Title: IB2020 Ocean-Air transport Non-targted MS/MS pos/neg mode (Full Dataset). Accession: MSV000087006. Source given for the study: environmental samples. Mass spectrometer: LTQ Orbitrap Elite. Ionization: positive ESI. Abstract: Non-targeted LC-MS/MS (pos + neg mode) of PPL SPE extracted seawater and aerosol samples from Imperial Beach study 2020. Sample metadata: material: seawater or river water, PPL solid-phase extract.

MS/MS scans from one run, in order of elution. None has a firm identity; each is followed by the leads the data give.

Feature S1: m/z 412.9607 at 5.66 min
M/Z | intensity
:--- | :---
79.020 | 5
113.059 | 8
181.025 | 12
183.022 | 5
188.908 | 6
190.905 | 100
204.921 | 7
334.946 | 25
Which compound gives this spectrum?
Likely inorganic or metal-containing ion. Confidence 0.80.

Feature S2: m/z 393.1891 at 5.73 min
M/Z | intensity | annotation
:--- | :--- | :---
203.105 | 5 | C13H15O2+ loss of C8H14O5
215.104 | 6 | C14H15O2+ loss of C7H14O5
227.105 | 7 | C15H15O2+ loss of C6H14O5
241.121 | 5 | C16H17O2+ loss of C5H12O5
245.115 | 7 | C15H17O3+ loss of C6H12O4
269.116 | 7 | 
269.153 | 7 | 
273.110 | 7 | C16H17O4+ loss of C5H12O3
273.146 | 5 | C17H21O3+ loss of C4H8O4
283.131 | 8 | C18H19O3+ loss of C3H10O4
287.125 | 8 | 
287.163 | 6 | C18H23O3+ loss of C3H6O4
297.109 | 6 | C18H17O4+ loss of C3H12O3
297.147 | 6 | 
301.105 | 6 | 
301.141 | 8 | C18H21O4+ loss of C3H8O3
301.176 | 6 | 
311.162 | 7 | C20H23O3+ loss of CH6O4
315.120 | 11 | C18H19O5+ loss of C3H10O2
315.157 | 12 | C19H23O4+ loss of C2H6O3
329.136 | 7 | C19H21O5+ loss of C2H8O2
329.172 | 13 | C20H25O4+ loss of CH2O2 + H2O
331.148 | 7 | 
333.130 | 9 | C18H21O6+ loss of C3H8O
333.171 | 8 | 
339.156 | 5 | C21H23O4+ loss of 3 H2O
343.118 | 6 | 
347.148 | 10 | 
347.182 | 8 | C20H27O5+ loss of CH2O2
349.161 | 7 | C19H25O6+ loss of C2H4O
357.166 | 11 | 
361.125 | 15 | 
361.163 | 6 | 
375.136 | 15 | 
375.180 | 22 | 
393.189 | 100 | C21H29O7+ precursor
Annotation?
C21H29O7+; most likely C21H28O7 as [M+H]+. No structure assigned. Confidence 0.81.

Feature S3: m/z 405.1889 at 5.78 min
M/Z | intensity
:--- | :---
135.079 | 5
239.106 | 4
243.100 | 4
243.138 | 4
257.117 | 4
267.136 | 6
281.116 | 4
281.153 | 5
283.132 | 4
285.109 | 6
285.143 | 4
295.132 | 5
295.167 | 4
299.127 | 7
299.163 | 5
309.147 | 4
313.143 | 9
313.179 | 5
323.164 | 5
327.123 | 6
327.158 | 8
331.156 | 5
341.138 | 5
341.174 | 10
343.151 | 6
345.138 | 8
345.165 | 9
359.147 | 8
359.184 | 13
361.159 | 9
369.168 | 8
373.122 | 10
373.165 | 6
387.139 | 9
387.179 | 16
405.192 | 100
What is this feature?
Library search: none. Formula: undetermined. Neutral losses: 2 H2O to 369.168, C2H6O to 359.147. Low-mass fragments fit 135.079 C9H11O+.

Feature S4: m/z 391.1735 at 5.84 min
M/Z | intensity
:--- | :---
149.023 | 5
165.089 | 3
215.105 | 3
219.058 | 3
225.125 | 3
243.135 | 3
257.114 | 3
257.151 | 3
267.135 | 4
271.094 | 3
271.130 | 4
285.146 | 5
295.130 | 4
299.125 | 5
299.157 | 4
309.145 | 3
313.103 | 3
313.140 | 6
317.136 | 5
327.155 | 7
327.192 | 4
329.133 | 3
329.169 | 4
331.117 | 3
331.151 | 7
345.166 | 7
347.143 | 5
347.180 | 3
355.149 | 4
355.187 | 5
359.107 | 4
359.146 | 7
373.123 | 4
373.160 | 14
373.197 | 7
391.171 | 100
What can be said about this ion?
C21H27O7+; most likely C21H26O7 as [M+H]+. No structure assigned.

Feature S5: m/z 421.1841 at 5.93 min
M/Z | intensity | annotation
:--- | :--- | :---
163.074 | 4 | C10H11O2+
219.101 | 4 | C13H15O3+
229.120 | 4 | C15H17O2+ loss of C7H12O6
255.136 | 4 | C17H19O2+ loss of C5H10O6
257.116 | 3 | C16H17O3+ loss of C6H12O5
271.131 | 4 | C17H19O3+ loss of C5H10O5
273.110 | 3 | C16H17O4+ loss of C6H12O4
283.131 | 6 | C18H19O3+ loss of C4H10O5
287.125 | 4 | C17H19O4+ loss of C5H10O4
297.146 | 5 | C19H21O3+ loss of C3H8O5
301.141 | 4 | C18H21O4+ loss of C4H8O4
311.125 | 3 | C19H19O4+ loss of C3H10O4
311.162 | 4 | C20H23O3+ loss of C2H6O5
315.121 | 4 | C18H19O5+ loss of C4H10O3
315.157 | 5 | C19H23O4+ loss of C3H6O4
325.141 | 5 | C20H21O4+ loss of C2H8O4
329.137 | 6 | C19H21O5+ loss of C3H8O3
329.173 | 5 | C20H25O4+ loss of C2H4O4
333.128 | 3 | 
339.158 | 5 | 
343.152 | 7 | C20H23O5+ loss of C2H6O3
345.129 | 4 | 
357.167 | 6 | C21H25O5+ loss of CH2O2 + H2O
361.127 | 5 | C19H21O7+ loss of C3H8O
361.157 | 6 | 
371.146 | 5 | C21H23O6+ loss of CH6O2
375.178 | 7 | C21H27O6+ loss of CH2O2
377.153 | 6 | 
377.191 | 5 | 
385.159 | 7 | 
385.199 | 4 | 
389.116 | 5 | 
389.156 | 8 | C21H25O7+ loss of CH4O
403.132 | 3 | 
403.171 | 15 | 
421.184 | 100 | C22H29O8+ precursor
Which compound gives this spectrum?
C22H29O8+; most likely C22H28O8 as [M+H]+. No structure assigned. Confidence 0.92.
Chance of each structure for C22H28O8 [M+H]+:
  COC1=C(OC)C(=O)C2(C)C(C1)CC1OC(=O)CC3C(CO)=C(OC)C(=O)C2C13C 0.18
  none of these 0.82

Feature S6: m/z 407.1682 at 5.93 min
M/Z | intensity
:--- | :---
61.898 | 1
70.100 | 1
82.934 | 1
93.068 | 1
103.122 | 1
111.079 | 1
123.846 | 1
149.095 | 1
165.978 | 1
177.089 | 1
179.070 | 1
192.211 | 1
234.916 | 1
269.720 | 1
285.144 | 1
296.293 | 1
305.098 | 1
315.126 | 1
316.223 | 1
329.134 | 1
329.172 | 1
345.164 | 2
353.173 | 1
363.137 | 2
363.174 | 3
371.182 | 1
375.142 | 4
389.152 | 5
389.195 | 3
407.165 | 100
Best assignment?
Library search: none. Formula: undetermined. Neutral losses: CH4O to 375.142. Low-mass fragments fit 149.095 C10H13O+, 103.122 C5H15N2+.

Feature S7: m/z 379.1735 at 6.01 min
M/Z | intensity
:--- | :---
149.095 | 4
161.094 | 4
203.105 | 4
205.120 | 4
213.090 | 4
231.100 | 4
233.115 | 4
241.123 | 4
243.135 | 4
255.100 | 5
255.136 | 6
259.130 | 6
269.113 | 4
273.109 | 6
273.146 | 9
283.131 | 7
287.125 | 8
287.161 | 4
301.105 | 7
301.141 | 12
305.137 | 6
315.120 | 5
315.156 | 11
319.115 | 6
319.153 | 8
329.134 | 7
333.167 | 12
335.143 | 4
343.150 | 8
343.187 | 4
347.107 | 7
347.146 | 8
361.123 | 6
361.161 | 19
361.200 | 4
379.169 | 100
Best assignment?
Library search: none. Formula: undetermined. Neutral losses: H2O to 361.161, CH4O to 347.146, CH2O2 to 333.167, CH2O2 + H2O to 315.156. Low-mass fragments fit 149.095 C10H13O+.

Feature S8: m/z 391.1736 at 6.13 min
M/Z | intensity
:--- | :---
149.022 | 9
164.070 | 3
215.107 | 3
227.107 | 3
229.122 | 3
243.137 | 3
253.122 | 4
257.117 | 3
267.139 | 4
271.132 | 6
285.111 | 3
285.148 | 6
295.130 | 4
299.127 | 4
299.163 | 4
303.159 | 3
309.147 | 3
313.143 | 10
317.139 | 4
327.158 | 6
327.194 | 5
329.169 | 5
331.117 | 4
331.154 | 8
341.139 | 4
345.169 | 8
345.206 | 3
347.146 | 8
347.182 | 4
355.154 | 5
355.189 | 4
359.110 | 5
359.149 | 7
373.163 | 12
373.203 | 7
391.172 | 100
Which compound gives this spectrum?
C21H27O7+; most likely C21H26O7 as [M+H]+. No structure assigned.

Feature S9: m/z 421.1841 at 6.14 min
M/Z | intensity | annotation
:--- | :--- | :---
203.105 | 3 | C13H15O2+
229.120 | 3 | C15H17O2+ loss of C7H12O6
255.100 | 3 | C16H15O3+ loss of C6H14O5
269.115 | 3 | C17H17O3+ loss of C5H12O5
273.147 | 3 | C17H21O3+ loss of C5H8O5
283.131 | 5 | C18H19O3+ loss of C4H10O5
297.111 | 4 | 
297.147 | 4 | C19H21O3+ loss of C3H8O5
301.141 | 5 | C18H21O4+ loss of C4H8O4
311.126 | 3 | C19H19O4+ loss of C3H10O4
311.162 | 4 | C20H23O3+ loss of C2H6O5
315.121 | 4 | C18H19O5+ loss of C4H10O3
315.158 | 4 | C19H23O4+ loss of C3H6O4
325.140 | 4 | C20H21O4+ loss of C2H8O4
325.178 | 3 | C21H25O3+ loss of CH4O5
329.137 | 6 | C19H21O5+ loss of C3H8O3
329.173 | 4 | C20H25O4+ loss of C2H4O4
339.155 | 3 | 
343.152 | 7 | C20H23O5+ loss of C2H6O3
347.150 | 3 | 
357.168 | 6 | C21H25O5+ loss of CH2O2 + H2O
359.177 | 4 | 
361.126 | 4 | C19H21O7+ loss of C3H8O
361.162 | 5 | C20H25O6+ loss of C2H4O2
371.146 | 4 | C21H23O6+ loss of CH6O2
375.140 | 4 | C20H23O7+ loss of C2H6O
375.180 | 5 | 
377.154 | 6 | 
377.192 | 3 | 
385.161 | 3 | C22H25O6+ loss of 2 H2O
389.117 | 4 | 
389.162 | 8 | 
389.204 | 7 | 
403.134 | 3 | 
403.172 | 14 | C22H27O7+ loss of H2O
421.184 | 100 | C22H29O8+ precursor
Annotation?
C22H29O8+; most likely C22H28O8 as [M+H]+. No structure assigned. Confidence 0.87.

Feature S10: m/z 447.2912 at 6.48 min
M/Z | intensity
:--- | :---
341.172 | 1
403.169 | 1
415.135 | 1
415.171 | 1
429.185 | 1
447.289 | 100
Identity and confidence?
Composition C21H44NaO8+; not identified further. Another ion of the same compound would help confirm this.

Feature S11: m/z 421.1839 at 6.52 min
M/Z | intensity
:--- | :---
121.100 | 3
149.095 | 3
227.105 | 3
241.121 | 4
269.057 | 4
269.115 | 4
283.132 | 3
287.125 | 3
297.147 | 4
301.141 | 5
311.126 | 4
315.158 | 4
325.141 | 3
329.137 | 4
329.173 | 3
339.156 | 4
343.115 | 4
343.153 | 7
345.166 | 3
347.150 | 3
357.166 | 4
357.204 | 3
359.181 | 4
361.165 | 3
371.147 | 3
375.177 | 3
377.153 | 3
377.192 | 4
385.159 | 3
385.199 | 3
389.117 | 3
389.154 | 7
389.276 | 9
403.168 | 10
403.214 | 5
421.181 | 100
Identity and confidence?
Composition C22H29O8+; not identified further. A better scan would help confirm this.

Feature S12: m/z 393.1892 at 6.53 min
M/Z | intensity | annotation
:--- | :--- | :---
149.095 | 5 | C10H13O+
151.074 | 6 | C9H11O2+
161.095 | 6 | C11H13O+
163.074 | 5 | C10H11O2+
175.110 | 4 | C12H15O+
177.090 | 5 | C11H13O2+
179.106 | 5 | C11H15O2+
193.085 | 5 | C11H13O3+
219.100 | 5 | C13H15O3+ loss of C8H14O4
227.105 | 5 | C15H15O2+ loss of C6H14O5
231.136 | 5 | C15H19O2+ loss of C6H10O5
241.121 | 5 | C16H17O2+ loss of C5H12O5
247.132 | 5 | 
255.136 | 6 | C17H19O2+ loss of C4H10O5
269.152 | 5 | C18H21O2+ loss of C3H8O5
273.111 | 7 | C16H17O4+ loss of C5H12O3
273.147 | 7 | C17H21O3+ loss of C4H8O4
283.131 | 7 | C18H19O3+ loss of C3H10O4
287.124 | 9 | 
287.162 | 7 | C18H23O3+ loss of C3H6O4
297.146 | 6 | C19H21O3+ loss of C2H8O4
301.142 | 7 | C18H21O4+ loss of C3H8O3
315.157 | 12 | C19H23O4+ loss of C2H6O3
329.137 | 6 | C19H21O5+ loss of C2H8O2
329.173 | 8 | C20H25O4+ loss of CH2O2 + H2O
333.133 | 9 | 
333.165 | 9 | 
343.151 | 11 | C20H23O5+ loss of CH6O2
347.186 | 8 | 
349.158 | 9 | 
357.167 | 8 | C21H25O5+ loss of 2 H2O
361.124 | 12 | 
361.160 | 11 | 
375.139 | 7 | 
375.177 | 15 | C21H27O6+ loss of H2O
393.189 | 100 | C21H29O7+ precursor
Annotation?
C21H29O7+; most likely C21H28O7 as [M+H]+. No structure assigned. Confidence 0.73.

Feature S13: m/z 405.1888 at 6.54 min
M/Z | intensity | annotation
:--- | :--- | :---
159.115 | 3 | C12H15+
161.095 | 3 | C11H13O+
203.105 | 4 | C13H15O2+
229.121 | 3 | C15H17O2+ loss of C7H12O5
257.152 | 3 | C17H21O2+ loss of C5H8O5
267.137 | 4 | C18H19O2+ loss of C4H10O5
271.053 | 3 | 
271.131 | 3 | C17H19O3+ loss of C5H10O4
281.152 | 3 | C19H21O2+ loss of C3H8O5
285.146 | 4 | C18H21O3+ loss of C4H8O4
295.131 | 4 | C19H19O3+ loss of C3H10O4
295.166 | 4 | C20H23O2+ loss of C2H6O5
299.125 | 3 | C18H19O4+ loss of C4H10O3
299.161 | 6 | 
301.141 | 4 | C18H21O4+ loss of C4H8O3
309.145 | 4 | 
313.139 | 4 | 
313.177 | 3 | C20H25O3+ loss of C2H4O4
327.120 | 3 | C19H19O5+ loss of C3H10O2
327.156 | 8 | C20H23O4+ loss of C2H6O3
331.153 | 4 | 
341.171 | 7 | C21H25O4+ loss of CH2O2 + H2O
341.209 | 4 | 
343.185 | 5 | 
345.130 | 5 | C19H21O6+ loss of C3H8O
345.168 | 9 | C20H25O5+ loss of C2H4O2
359.147 | 4 | C20H23O6+ loss of C2H6O
359.186 | 6 | 
361.159 | 7 | 
369.166 | 4 | C22H25O5+ loss of 2 H2O
369.203 | 3 | 
373.123 | 5 | 
373.161 | 8 | C21H25O6+ loss of CH4O
387.139 | 5 | 
387.177 | 11 | C22H27O6+ loss of H2O
405.190 | 100 | C22H29O7+ precursor
Which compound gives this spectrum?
C22H29O7+; most likely C22H28O7 as [M+H]+. No structure assigned. Confidence 0.84.
Chance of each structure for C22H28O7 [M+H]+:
  COC1=CC(C)C2CC3OC(=O)CC4(O)C(C)=C(OC)C(=O)C(C2(C)C1=O)C34C 0.04
  COC(=O)C1CC(OC)C(=O)C2C1(C)CCC1C(=O)OC(c3ccoc3)CC12C 0.03
  COC1=CC(C)C2CC3OC(=O)C(O)C4C(C)=C(OC)C(=O)C(C2(C)C1=O)C34C 0.03
  none of these 0.90

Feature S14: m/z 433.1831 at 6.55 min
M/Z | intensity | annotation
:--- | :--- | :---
109.064 | 2 | C7H9O+
109.101 | 2 | C8H13+
135.079 | 2 | C9H11O+
143.069 | 3 | C7H11O3+
155.069 | 3 | C8H11O3+
161.095 | 3 | C11H13O+
163.073 | 2 | C10H11O2+
203.105 | 2 | C13H15O2+
231.100 | 2 | C14H15O3+
267.137 | 3 | C18H19O2+ loss of C5H10O6
271.131 | 2 | C17H19O3+ loss of C6H10O5
295.131 | 2 | C19H19O3+ loss of C4H10O5
299.161 | 2 | 
309.146 | 3 | C20H21O3+ loss of C3H8O5
323.160 | 3 | 
327.157 | 4 | C20H23O4+ loss of C3H6O4
327.192 | 2 | 
341.137 | 3 | 
341.173 | 4 | C21H25O4+ loss of C2H4O4
355.152 | 4 | C21H23O5+ loss of C2H6O3
355.188 | 3 | C22H27O4+ loss of CH2O4
357.164 | 3 | 
369.166 | 3 | C22H25O5+ loss of CH2O2 + H2O
369.204 | 3 | 
371.181 | 4 | 
373.161 | 5 | C21H25O6+ loss of C2H4O2
373.201 | 3 | 
387.178 | 5 | C22H27O6+ loss of CH2O2
389.152 | 3 | 
389.188 | 4 | 
397.159 | 3 | 
397.199 | 3 | 
401.157 | 6 | C22H25O7+ loss of CH4O
415.166 | 6 | 
415.214 | 5 | 
433.181 | 100 | C23H29O8+ precursor
Best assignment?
Tentative composition C23H29O8+. A better scan would help confirm this. Confidence 0.88.
Chance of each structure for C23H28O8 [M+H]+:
  Salvinorin A, COC(=O)C1CC(OC(C)=O)C(=O)C2C1(C)CCC1C(=O)OC(c3ccoc3)CC12C 0.26
  none of these 0.74

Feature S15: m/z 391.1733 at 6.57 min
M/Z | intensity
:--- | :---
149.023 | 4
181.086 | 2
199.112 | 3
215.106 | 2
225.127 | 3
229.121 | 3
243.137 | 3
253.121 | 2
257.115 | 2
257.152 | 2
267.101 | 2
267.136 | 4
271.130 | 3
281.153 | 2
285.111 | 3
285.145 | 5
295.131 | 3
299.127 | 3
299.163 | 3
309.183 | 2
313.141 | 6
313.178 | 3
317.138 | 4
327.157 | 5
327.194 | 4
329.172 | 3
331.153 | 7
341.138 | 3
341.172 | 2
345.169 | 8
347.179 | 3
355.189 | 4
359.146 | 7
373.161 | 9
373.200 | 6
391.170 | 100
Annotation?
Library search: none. Formula: undetermined. Neutral losses: H2O to 373.161, CH4O to 359.146, CH2O2 + H2O to 327.157, C6H10O5 to 229.121.
